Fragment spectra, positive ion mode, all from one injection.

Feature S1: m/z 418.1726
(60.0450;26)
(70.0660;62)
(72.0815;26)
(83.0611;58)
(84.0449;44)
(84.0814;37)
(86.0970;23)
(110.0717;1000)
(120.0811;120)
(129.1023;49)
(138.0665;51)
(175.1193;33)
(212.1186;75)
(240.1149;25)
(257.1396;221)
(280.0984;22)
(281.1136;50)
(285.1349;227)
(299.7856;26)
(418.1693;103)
Likely NC(Cc1cnc[nH]1)C(=O)NC(Cc1ccccc1)C(=O)NC(CC(=O)O)C(=O)O or a close isomer (C19H23N5O6, [M+H]+). Class: Polypeptides. RT = 26 s.
Candidates for C19H23N5O6 [M+H]+, with the chance of each: 0.73 NC(Cc1cnc[nH]1)C(=O)NC(Cc1ccccc1)C(=O)NC(CC(=O)O)C(=O)O; 0.27 something else
Assigned peaks: 70.0660 C4H8N+; 83.0611 C4H7N2+; 84.0449 C4H6NO+; 110.0717 C5H8N3+; 120.0811 C8H10N+; 129.1023 C6H13N2O+; 138.0665 C6H8N3O+; 212.1186 C13H14N3+; 281.1136 C13H17N2O5+; 418.1693 C19H24N5O6+ (precursor)

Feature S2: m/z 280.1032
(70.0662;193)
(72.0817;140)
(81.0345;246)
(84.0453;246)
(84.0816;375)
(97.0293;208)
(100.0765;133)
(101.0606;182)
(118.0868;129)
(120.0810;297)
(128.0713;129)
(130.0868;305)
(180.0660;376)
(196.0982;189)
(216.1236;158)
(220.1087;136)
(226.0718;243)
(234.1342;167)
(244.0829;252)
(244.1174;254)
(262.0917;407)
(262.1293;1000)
C10H18NO8+; most likely C10H17NO8 as [M+H]+. No structure assigned. RT = 23 s.
Assigned peaks: 70.0662 C4H8N+; 72.0817 C4H10N+; 81.0345 C5H5O+; 84.0453 C4H6NO+; 84.0816 C5H10N+; 97.0293 C5H5O2+; 100.0765 C5H10NO+; 101.0606 C5H9O2+; 118.0868 C5H12NO2+; 120.0810 C8H10N+; 128.0713 C6H10NO2+; 130.0868 C6H12NO2+; 180.0660 C9H10NO3+; 226.0718 C10H12NO5+ (3 H2O lost); 244.0829 C10H14NO6+ (2 H2O lost)

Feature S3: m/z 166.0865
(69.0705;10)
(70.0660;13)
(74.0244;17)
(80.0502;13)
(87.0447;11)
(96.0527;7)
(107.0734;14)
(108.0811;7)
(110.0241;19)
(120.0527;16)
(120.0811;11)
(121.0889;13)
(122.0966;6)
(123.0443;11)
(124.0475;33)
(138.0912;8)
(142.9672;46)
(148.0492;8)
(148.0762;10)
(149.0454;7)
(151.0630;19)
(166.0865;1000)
The ion is C9H12NO2+. RT = 22 s.
Assigned peaks: 69.0705 C5H9+ (C4H3NO2 lost); 70.0660 C4H8N+ (C5H4O2 lost); 74.0244 C2H4NO2+ (C7H8 lost); 80.0502 C5H6N+ (C4H6O2 lost); 87.0447 C4H7O2+ (C5H5N lost); 107.0734 C7H9N+•; 108.0811 C7H10N+ (C2H2O2 lost); 110.0241 C5H4NO2+ (C4H8 lost); 120.0811 C8H10N+ (CH2O2 lost); 121.0889 C8H11N+•; 122.0966 C8H12N+ (CO2 lost); 123.0443 C7H7O2+ (C2H5N lost); 138.0912 C8H12NO+ (CO lost); 148.0762 C9H10NO+ (H2O lost); 151.0630 C8H9NO2+•; 166.0865 C9H12NO2+ (precursor)

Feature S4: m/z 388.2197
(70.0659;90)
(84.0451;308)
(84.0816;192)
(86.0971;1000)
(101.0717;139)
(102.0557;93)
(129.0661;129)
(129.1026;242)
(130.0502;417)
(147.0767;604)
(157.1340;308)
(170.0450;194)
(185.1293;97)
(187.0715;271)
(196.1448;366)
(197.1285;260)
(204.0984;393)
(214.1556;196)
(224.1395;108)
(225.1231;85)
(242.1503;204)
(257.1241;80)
[M+H]+ of C16H29N5O6; a weak lead is Gln-Leu-Gln, CC(C)CC(NC(=O)C(N)CCC(N)=O)C(=O)NC(CCC(N)=O)C(=O)O or something close to it. Class: Polypeptides. RT = 25 s.
Candidates for C16H29N5O6 [M+H]+, with the chance of each: 0.14 Gln-Leu-Gln, CC(C)CC(NC(=O)C(N)CCC(N)=O)C(=O)NC(CCC(N)=O)C(=O)O; 0.86 something else
Assigned peaks: 70.0659 C4H8N+; 84.0451 C4H6NO+; 84.0816 C5H10N+; 86.0971 C5H12N+; 101.0717 C4H9N2O+; 102.0557 C4H8NO2+; 129.0661 C5H9N2O2+; 129.1026 C6H13N2O+; 130.0502 C5H8NO3+; 147.0767 C5H11N2O3+; 157.1340 C8H17N2O+; 170.0450 C7H8NO4+; 185.1293 C9H17N2O2+; 187.0715 C7H11N2O4+; 196.1448 C10H18N3O+; 197.1285 C10H17N2O2+; 204.0984 C7H14N3O4+; 214.1556 C10H20N3O2+; 224.1395 C11H18N3O2+; 242.1503 C11H20N3O3+; 257.1241 C10H17N4O4+

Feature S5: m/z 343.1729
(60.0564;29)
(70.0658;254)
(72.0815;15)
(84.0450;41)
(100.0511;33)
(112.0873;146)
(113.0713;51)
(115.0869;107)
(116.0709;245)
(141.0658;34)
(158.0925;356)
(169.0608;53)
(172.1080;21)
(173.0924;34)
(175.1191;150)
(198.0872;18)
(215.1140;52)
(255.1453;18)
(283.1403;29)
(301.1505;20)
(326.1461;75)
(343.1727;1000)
Likely PyroGlu-Gly-Arg, NC(N)=NCCCC(NC(=O)CNC(=O)C1CCC(=O)N1)C(=O)O or a close isomer (C13H22N6O5, [M+H]+). RT = 19 s.
Candidates for C13H22N6O5 [M+H]+, with the chance of each: 0.70 PyroGlu-Gly-Arg, NC(N)=NCCCC(NC(=O)CNC(=O)C1CCC(=O)N1)C(=O)O; 0.30 something else
Assigned peaks: 70.0658 C4H8N+; 72.0815 C4H10N+; 84.0450 C4H6NO+; 100.0511 C3H6N3O+; 112.0873 C5H10N3+; 113.0713 C5H9N2O+; 115.0869 C5H11N2O+; 116.0709 C5H10NO2+; 141.0658 C6H9N2O2+; 158.0925 C6H12N3O2+; 169.0608 C7H9N2O3+; 172.1080 C7H14N3O2+; 173.0924 C7H13N2O3+; 175.1191 C6H15N4O2+; 198.0872 C8H12N3O3+; 215.1140 C8H15N4O3+; 255.1453 C11H19N4O3+ (C2H4N2O2 lost); 283.1403 C12H19N4O4+ (CH4N2O lost); 301.1505 C12H21N4O5+ (CH2N2 lost); 326.1461 C13H20N5O5+ (NH3 lost); 343.1727 C13H23N6O5+ (precursor)

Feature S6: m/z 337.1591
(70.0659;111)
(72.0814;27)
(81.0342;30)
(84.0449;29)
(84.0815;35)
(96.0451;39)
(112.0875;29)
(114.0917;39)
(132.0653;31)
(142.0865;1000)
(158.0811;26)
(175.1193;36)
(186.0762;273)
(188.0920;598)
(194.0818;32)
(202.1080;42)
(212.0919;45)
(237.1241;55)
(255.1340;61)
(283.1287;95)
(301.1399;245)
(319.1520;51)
Precursor loses 2 H2O to 301.1399. Low-mass fragments fit 142.0865 C7H12NO2+, 70.0659 C4H8N+. RT = 19 s

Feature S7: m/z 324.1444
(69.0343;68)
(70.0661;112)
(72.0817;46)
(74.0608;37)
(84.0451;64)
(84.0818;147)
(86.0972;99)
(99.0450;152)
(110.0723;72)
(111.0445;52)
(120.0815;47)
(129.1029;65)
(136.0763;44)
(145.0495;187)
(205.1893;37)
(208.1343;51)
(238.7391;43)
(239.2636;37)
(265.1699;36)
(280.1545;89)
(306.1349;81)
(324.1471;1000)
Precursor loses H2O to 306.1349, CO2 to 280.1545. Low-mass fragments fit 136.0763 C8H10NO+, 129.1029 C6H13N2O+, 120.0815 C8H10N+, 111.0445 C6H7O2+, 99.0450 C5H7O2+, 86.0972 C5H12N+, 84.0451 C4H6NO+, 74.0608 C3H8NO+, 72.0817 C4H10N+, 69.0343 C4H5O+. Commonly read as 136.0763 (tyrosine immonium), 120.0815 (phenylalanine immonium), 86.0972 (leucine or isoleucine immonium), though other structures fit. RT = 29 s

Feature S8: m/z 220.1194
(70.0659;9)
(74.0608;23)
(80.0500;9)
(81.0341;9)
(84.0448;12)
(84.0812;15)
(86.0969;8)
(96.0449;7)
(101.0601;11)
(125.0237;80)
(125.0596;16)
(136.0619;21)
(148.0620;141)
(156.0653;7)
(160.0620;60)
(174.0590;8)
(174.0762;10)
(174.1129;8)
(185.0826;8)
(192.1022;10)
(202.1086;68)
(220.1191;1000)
Tentatively Zeatin, CC(=CCNc1nc[nH]c2ncnc1-2)CO (C10H13N5O, [M+H]+). RT = 22 s.
Candidates for C10H13N5O [M+H]+, with the chance of each: 0.51 Zeatin, CC(=CCNc1nc[nH]c2ncnc1-2)CO; 0.22 [1-(7H-purin-6-yl)pyrrolidin-2-yl]methanol, OCC1CCCN1c1ncnc2nc[nH]c12; 0.06 1-(7H-purin-6-yl)piperidin-4-ol, OC1CCN(c2ncnc3nc[nH]c23)CC1; 0.21 something else
Assigned peaks: 70.0659 C4H8N+; 74.0608 C3H8NO+; 80.0500 C5H6N+; 81.0341 C5H5O+; 84.0448 C4H6NO+; 84.0812 C5H10N+; 96.0449 C5H6NO+; 125.0596 C5H7N3O+•; 136.0619 C5H6N5+ (C5H8O lost); 148.0620 C6H6N5+ (C4H8O lost); 160.0620 C7H6N5+ (C3H8O lost); 185.0826 C10H9N4+ (H2O + NH3 lost); 202.1086 C10H12N5+ (H2O lost); 220.1191 C10H14N5O+ (precursor)

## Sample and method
Source: Homo sapiens
MS platform: Q Exactive
Study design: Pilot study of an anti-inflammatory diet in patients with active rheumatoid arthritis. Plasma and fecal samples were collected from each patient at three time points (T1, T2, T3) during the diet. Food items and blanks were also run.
This injection: treatment: anti-inflammatory diet; time: visit T3; extract: methanol-water (1:1); method: C18 reverse phase, ESI positive, Q Exactive; clinical group: rheumatoid arthritis; material: feces
Data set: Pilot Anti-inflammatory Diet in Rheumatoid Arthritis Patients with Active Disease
Tags: rheumatoid arthritis, diet
